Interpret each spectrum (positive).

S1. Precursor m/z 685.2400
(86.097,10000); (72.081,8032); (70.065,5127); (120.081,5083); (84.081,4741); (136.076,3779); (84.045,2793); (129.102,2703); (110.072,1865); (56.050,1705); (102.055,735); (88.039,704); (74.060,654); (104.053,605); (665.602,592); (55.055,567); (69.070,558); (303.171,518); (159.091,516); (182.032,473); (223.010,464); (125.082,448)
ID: By mass alone: 136.076 C8H10NO+, 129.102 C6H13N2O+, 120.081 C8H10N+, 110.072 C5H8N3+, 102.055 C4H8NO2+, 88.039 C3H6NO2+, 86.097 C5H12N+, 84.081 C5H10N+, 84.045 C4H6NO+, 74.060 C3H8NO+, 72.081 C4H10N+, 70.065 C4H8N+, 69.070 C5H9+, 56.050 C3H6N+, 55.055 C4H7+. Often a marker: 136.076 (tyrosine immonium), 120.081 (phenylalanine immonium), 110.072 (histidine immonium); isomers are possible. Formula candidates: C25H41N4O18+ (92% of fragment height); C37H37N2O11+ (87% of fragment height). Elutes at 4.8 min.

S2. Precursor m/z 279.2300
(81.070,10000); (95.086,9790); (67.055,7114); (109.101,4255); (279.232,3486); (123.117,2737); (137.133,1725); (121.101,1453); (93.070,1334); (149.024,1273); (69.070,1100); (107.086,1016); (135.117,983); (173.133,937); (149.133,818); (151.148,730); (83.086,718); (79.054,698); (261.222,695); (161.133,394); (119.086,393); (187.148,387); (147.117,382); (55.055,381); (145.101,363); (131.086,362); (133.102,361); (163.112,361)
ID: By mass alone: 149.133 C11H17+, 135.117 C10H15+, 123.117 C9H15+, 107.086 C8H11+, 95.086 C7H11+, 93.070 C7H9+, 83.086 C6H11+, 79.054 C6H7+, 69.070 C5H9+, 67.055 C5H7+. Elutes at 4.8 min.

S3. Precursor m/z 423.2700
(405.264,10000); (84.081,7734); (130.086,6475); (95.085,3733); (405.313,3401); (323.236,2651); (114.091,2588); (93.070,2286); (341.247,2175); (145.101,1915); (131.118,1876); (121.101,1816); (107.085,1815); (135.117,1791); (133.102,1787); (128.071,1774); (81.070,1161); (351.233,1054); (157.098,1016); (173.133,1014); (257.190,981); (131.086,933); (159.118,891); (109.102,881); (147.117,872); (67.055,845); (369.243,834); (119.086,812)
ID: By mass alone: 173.133 C13H17+, 159.118 C12H15+, 157.098 C7H13N2O2+, 147.117 C11H15+, 145.101 C11H13+, 135.117 C10H15+, 133.102 C10H13+, 131.118 C6H15N2O+, 131.086 C10H11+, 130.086 C6H12NO2+, 128.071 C6H10NO2+, 121.101 C9H13+, 119.086 C9H11+, 114.091 C6H12NO+, 109.102 C8H13+, 107.085 C8H11+, 95.085 C7H11+, 93.070 C7H9+, 84.081 C5H10N+, 81.070 C6H9+, 67.055 C5H7+. Often a marker: 84.081 (lysine or pipecolate immonium); isomers are possible. Elutes at 4.8 min.

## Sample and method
Source: Mus musculus
Mass spectrometer: Q Exactive
Sample: method: reverse phase C18, positive ESI, Q Exactive; extract: methanol-water (1:1); material: colon
Study: ABX 3D Mouse Plates 1-16
Tags: 3DMouse
